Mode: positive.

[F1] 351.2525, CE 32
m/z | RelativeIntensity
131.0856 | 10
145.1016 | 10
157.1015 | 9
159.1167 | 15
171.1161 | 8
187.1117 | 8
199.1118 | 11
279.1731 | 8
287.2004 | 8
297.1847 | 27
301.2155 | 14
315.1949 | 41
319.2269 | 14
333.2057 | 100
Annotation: Tentative composition C21H35O4+. Some main peaks are unassigned, so the spectrum may be mixed. The spectrum may be mixed. RT = 9.3 min

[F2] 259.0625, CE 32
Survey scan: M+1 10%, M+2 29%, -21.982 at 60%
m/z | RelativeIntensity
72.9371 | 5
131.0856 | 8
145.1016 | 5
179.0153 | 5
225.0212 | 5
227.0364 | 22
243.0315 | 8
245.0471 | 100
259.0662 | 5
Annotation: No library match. Candidate ion formulas, none certain: C10H12N4NaOS+ (score 0.19, explains 69%). Losses from the precursor: CH4O to 227.0364. Fragments with one fitting formula: 131.0856 C10H11+. RT = 9.3 min

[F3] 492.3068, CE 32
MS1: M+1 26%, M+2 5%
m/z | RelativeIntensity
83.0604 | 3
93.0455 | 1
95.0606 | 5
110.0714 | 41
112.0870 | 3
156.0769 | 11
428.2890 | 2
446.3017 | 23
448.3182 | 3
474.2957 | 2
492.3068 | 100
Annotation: Likely formula C26H41N3O6 ([M+H]+, ion C26H42N3O6+). Likely class: Carboxylic acids and derivatives. Confidence 0.81. RT = 9.3 min.
Peaks: 83.0604 C4H7N2+ | 95.0606 C5H7N2+ | 110.0714 C5H8N3+ | 112.0870 C5H10N3+ | 156.0769 C6H10N3O2+ | 446.3017 C25H40N3O4+ loss of CH2O2 | 448.3182 C25H42N3O4+ loss of CO2 | 474.2957 C26H40N3O5+ loss of H2O | 492.3068 C26H42N3O6+ (precursor)
Structure candidates for C26H41N3O6 [M+H]+, most likely first: CCCCCC(O)C=CC1C(O)CC(=O)C1CCCCCCC(=O)NC(Cc1cnc[nH]1)C(=O)O (in silico) 0.13 | CCCCCC(O)C=CC1C2CC(OO2)C1CCCCCCC(=O)NC(Cc1cnc[nH]1)C(=O)O (in silico) 0.03 | something else 0.84

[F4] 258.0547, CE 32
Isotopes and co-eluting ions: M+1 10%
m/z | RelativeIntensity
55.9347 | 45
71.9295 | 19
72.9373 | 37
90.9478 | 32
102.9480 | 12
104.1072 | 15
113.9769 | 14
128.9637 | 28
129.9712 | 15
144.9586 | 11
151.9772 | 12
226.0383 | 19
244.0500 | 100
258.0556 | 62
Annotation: Reads as inorganic or metal-containing ion. Confidence 0.80. RT = 9.3 min

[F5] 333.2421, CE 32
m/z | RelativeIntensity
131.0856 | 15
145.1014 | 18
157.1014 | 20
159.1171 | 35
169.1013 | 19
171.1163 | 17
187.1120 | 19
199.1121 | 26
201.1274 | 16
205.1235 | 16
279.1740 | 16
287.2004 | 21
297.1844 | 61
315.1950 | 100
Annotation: Tentative composition C21H33O3+. Confidence 0.63. The spectrum may be mixed. RT = 9.3 min.
Peaks: 131.0856 C10H11+ | 145.1014 C11H13+ | 157.1014 C12H13+ | 159.1171 C12H15+ | 169.1013 C13H13+ | 171.1163 C13H15+ | 187.1120 C13H15O+ | 201.1274 C14H17O+ | 287.2004 C19H27O2+ loss of C2H6O

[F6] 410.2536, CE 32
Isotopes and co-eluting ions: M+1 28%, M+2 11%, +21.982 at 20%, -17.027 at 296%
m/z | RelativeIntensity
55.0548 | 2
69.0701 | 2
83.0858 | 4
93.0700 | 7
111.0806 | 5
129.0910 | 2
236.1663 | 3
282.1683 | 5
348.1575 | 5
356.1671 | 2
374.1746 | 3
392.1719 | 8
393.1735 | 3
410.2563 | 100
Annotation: The ion is C22H36NO6+. This ion alone may not settle the call. RT = 9.3 min

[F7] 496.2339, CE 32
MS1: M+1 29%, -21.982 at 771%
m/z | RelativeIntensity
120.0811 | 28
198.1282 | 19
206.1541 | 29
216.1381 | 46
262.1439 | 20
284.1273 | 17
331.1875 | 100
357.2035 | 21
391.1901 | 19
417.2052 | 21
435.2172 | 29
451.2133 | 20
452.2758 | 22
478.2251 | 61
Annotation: Likely formula C23H39NO7S ([M+Na]+, ion C23H39NNaO7S+). This ion alone may not settle the call. Confidence 0.75. RT = 9.2 min.
Peaks: 120.0811 C8H10N+ | 206.1541 C13H20NO+ | 216.1381 C14H18NO+ | 262.1439 C15H20NO3+ | 331.1875 C18H28NaO4+ | 357.2035 C20H30NaO4+ | 435.2172 C22H36NaO5S+ loss of CH3NO2 | 451.2133 C22H36NaO6S+ loss of CH3NO | 478.2251 C23H37NNaO6S+ loss of H2O

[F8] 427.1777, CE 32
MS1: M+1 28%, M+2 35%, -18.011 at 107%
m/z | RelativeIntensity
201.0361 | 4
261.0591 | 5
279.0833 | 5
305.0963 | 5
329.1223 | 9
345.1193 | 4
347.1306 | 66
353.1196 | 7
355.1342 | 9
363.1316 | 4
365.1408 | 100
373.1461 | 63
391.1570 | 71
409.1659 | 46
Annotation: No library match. Formula: undetermined. Losses from the precursor: 2 H2O to 391.1570, 3 H2O to 373.1461. RT = 9.2 min

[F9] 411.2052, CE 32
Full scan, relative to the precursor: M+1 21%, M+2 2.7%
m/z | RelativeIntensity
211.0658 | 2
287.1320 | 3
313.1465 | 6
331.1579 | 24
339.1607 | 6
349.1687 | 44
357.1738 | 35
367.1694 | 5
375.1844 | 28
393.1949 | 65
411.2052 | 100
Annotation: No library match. Formula: undetermined. Losses from the precursor: H2O to 393.1949, 2 H2O to 375.1844, 3 H2O to 357.1738. RT = 9.2 min

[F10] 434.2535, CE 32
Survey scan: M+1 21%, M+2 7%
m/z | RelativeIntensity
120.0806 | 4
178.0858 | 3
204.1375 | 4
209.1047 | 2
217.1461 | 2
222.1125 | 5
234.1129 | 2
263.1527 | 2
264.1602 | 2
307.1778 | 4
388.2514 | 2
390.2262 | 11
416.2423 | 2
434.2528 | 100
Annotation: Tentative composition C24H36NO6+. Confidence 0.76. RT = 9.3 min.
Peaks: 120.0806 C8H10N+ | 178.0858 C10H12NO2+ | 204.1375 C13H18NO+ | 209.1047 C11H15NO3+• | 217.1461 C14H19NO+• | 222.1125 C12H16NO3+ | 234.1129 C13H16NO3+ | 263.1527 C15H21NO3+• | 264.1602 C15H22NO3+ | 307.1778 C17H25NO4+• | 416.2423 C24H34NO5+ loss of H2O | 434.2528 C24H36NO6+ (precursor)

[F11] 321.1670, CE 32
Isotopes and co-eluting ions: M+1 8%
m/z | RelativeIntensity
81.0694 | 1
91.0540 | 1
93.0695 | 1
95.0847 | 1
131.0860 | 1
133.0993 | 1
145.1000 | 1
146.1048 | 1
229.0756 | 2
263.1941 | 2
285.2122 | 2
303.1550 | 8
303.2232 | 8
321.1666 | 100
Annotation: Tentative composition C16H26NaO5+. This spectrum alone may not be enough to confirm it. RT = 9.3 min

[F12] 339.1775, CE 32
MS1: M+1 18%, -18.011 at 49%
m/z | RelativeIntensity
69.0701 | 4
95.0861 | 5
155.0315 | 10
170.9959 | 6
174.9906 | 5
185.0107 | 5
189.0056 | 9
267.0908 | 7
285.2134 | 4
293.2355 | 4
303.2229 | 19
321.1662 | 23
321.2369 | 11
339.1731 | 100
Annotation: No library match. Formula: undetermined. Losses from the precursor: H2O to 321.1662. Fragments with one fitting formula: 95.0861 C7H11+, 69.0701 C5H9+. RT = 9.2 min

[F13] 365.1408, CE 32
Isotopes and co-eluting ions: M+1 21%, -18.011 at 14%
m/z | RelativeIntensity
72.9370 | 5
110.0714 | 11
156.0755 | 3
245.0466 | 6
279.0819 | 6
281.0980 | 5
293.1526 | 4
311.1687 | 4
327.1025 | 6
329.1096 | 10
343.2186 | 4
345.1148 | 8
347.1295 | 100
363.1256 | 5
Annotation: Reads as iron adduct ion (FeC18H29O4+). Confidence 0.67. RT = 9.3 min

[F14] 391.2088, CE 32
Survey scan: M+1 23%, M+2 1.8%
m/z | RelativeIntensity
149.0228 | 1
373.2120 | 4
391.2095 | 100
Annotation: The ion is C20H32NaO6+. A better scan would help confirm this. RT = 9.3 min

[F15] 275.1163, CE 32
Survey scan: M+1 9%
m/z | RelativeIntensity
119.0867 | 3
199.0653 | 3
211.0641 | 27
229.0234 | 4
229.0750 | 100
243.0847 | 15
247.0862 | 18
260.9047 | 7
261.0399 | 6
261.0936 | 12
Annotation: Reads as metal adduct ion. Confidence 0.67. RT = 9.3 min

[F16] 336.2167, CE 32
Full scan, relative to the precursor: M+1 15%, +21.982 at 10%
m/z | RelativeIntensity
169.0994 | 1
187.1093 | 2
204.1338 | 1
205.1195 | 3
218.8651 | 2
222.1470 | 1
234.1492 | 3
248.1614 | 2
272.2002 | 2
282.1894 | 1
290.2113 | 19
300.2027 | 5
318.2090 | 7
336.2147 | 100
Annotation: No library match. Formula: undetermined. Losses from the precursor: CH2O2 to 290.2113, CH2O2 + H2O to 272.2002. RT = 9.3 min

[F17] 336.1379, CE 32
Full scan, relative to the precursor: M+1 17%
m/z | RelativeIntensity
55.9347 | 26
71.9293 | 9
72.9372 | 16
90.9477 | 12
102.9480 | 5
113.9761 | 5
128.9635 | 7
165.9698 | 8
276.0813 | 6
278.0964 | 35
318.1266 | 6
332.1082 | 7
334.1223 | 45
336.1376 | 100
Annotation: Reads as iron adduct ion (FeC17H28O3+). Confidence 0.90. RT = 9.2 min

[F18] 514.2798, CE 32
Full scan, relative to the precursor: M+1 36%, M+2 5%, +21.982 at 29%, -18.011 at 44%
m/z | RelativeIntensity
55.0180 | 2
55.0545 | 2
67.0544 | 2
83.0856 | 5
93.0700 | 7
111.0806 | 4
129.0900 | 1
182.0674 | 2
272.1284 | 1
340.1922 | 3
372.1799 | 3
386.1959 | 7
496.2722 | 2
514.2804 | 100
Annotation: Likely formula C29H39NO7 ([M+H]+, ion C29H40NO7+). Confidence 0.77. RT = 9.3 min.
Peaks: 55.0180 C3H3O+ | 55.0545 C4H7+ | 67.0544 C5H7+ | 83.0856 C6H11+ | 93.0700 C7H9+ | 111.0806 C7H11O+ | 272.1284 C16H18NO3+ | 340.1922 C21H26NO3+ | 372.1799 C21H26NO5+ | 386.1959 C22H28NO5+ | 514.2804 C29H40NO7+ (precursor)

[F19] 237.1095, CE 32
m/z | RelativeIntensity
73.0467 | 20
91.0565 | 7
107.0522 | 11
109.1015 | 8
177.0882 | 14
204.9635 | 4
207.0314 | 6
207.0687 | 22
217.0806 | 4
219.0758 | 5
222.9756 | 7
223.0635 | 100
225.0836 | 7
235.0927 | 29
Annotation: Reads as siloxane background ion. Confidence 0.95. The spectrum may be mixed. RT = 9.3 min

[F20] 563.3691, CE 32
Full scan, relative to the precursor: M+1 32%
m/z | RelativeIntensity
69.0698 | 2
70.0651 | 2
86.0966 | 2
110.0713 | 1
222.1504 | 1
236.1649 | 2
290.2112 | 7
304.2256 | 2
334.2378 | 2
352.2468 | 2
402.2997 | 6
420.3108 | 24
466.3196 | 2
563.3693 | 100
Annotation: Tentative composition C31H51N2O7+. Confidence 0.81. RT = 9.3 min.
Peaks: 69.0698 C5H9+ | 70.0651 C4H8N+ | 86.0966 C5H12N+ | 236.1649 C14H22NO2+ | 290.2112 C18H28NO2+ | 334.2378 C20H32NO3+ | 402.2997 C25H40NO3+ | 420.3108 C25H42NO4+ | 563.3693 C31H51N2O7+ (precursor)

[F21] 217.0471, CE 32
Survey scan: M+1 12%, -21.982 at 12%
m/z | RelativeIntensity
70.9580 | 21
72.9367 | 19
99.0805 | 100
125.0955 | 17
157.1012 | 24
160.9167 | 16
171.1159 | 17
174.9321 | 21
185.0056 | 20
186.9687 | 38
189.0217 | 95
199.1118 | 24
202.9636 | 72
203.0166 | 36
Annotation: Tentative composition C10H10NaO4+. This ion alone may not settle the call. Some main peaks are unassigned, so the spectrum may be mixed. RT = 9.3 min

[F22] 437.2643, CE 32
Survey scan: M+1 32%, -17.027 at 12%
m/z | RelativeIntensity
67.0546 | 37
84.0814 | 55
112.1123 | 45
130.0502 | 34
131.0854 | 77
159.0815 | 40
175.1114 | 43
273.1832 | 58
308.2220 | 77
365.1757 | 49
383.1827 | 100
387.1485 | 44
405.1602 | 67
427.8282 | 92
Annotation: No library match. Formula: undetermined. Losses from the precursor: C5H7NO3 to 308.2220. Fragments with one fitting formula: 131.0854 C10H11+, 130.0502 C5H8NO3+, 112.1123 C7H14N+, 84.0814 C5H10N+, 67.0546 C5H7+. RT = 9.3 min

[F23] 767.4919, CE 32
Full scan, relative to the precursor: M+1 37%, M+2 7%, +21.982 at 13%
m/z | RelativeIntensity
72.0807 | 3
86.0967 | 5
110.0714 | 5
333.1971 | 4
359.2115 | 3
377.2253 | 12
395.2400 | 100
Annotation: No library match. Formula: undetermined. Fragments with one fitting formula: 110.0714 C5H8N3+, 86.0967 C5H12N+. RT = 9.3 min

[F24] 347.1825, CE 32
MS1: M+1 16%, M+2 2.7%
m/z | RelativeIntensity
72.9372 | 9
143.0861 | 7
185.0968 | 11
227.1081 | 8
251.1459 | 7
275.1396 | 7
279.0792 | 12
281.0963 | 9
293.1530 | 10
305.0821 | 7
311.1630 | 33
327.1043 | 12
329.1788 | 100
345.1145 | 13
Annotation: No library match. Formula: undetermined. Fragments with one fitting formula: 143.0861 C11H11+. RT = 9.3 min

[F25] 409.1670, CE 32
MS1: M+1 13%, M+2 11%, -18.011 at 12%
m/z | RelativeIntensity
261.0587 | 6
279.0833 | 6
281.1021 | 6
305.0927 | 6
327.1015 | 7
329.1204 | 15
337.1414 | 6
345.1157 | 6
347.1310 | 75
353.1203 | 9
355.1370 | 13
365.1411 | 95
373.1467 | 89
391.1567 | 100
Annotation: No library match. Candidate ion formulas, none certain: C22H22FN4O3+ (score 0.64, explains 82%); C19H23F2N4O4+ (score 0.26, explains 88%). Top candidate: [M+H]+ of C22H21FN4O3. Assuming C22H22FN4O3+: assigned ions: 391.1567 C22H20FN4O2+, 373.1467 C22H18FN4O+, 365.1411 C20H18FN4O2+, 355.1370 C22H16FN4+, 347.1310 C20H16FN4O+, 345.1157 C20H14FN4O+, 329.1204 C20H14FN4+, 305.0927 C18H13N2O3+. Losses from the precursor: H2O to 391.1567, 2 H2O to 373.1467. RT = 9.2 min

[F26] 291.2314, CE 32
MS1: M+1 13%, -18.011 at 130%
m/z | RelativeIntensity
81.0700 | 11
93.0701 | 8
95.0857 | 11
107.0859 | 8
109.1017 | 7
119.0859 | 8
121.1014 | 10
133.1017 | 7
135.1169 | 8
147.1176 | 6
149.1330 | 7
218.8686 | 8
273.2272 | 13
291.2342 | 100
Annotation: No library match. Formula: undetermined. Fragments with one fitting formula: 149.1330 C11H17+, 147.1176 C11H15+, 135.1169 C10H15+, 133.1017 C10H13+, 121.1014 C9H13+, 119.0859 C9H11+, 109.1017 C8H13+, 107.0859 C8H11+, 95.0857 C7H11+, 93.0701 C7H9+, 81.0700 C6H9+. RT = 9.3 min

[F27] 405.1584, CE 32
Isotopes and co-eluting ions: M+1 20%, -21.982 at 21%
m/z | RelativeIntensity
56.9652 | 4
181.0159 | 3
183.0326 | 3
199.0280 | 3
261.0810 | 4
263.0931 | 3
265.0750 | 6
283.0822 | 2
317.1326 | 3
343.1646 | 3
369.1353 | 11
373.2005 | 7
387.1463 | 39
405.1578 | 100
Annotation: Reads as metal adduct ion. Confidence 0.64. RT = 9.3 min

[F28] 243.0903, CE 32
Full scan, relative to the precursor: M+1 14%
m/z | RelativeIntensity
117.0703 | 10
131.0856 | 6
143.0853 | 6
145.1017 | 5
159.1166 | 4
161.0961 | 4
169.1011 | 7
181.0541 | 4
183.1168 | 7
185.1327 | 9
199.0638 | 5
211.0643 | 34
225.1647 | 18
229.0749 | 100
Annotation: Reads as metal adduct ion. A better scan would help confirm this. Confidence 0.87. RT = 9.3 min

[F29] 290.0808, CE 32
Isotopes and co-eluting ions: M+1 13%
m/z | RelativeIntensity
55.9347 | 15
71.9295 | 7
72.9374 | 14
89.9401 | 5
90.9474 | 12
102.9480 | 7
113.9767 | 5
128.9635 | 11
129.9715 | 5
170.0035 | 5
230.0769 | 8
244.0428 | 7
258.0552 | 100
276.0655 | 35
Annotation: Reads as iron adduct ion (FeC11H22O5+). Confidence 0.92. RT = 9.3 min

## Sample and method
Source: Homo sapiens
Instrument: Thermo Q Exactive HF-X Orbitrap
Study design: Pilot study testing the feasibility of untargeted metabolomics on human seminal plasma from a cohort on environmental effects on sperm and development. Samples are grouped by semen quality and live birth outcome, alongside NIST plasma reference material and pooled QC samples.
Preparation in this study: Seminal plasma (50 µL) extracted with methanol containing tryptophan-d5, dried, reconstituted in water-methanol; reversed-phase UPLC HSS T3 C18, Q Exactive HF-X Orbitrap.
This injection: birth outcome: Not-live birth; material: seminal plasma; clinical group: low semen quality; chromatography: Reversed phase; Acquity UPLC HSS T3 C18 (100 x 2.1mm, 1.8um)
Title: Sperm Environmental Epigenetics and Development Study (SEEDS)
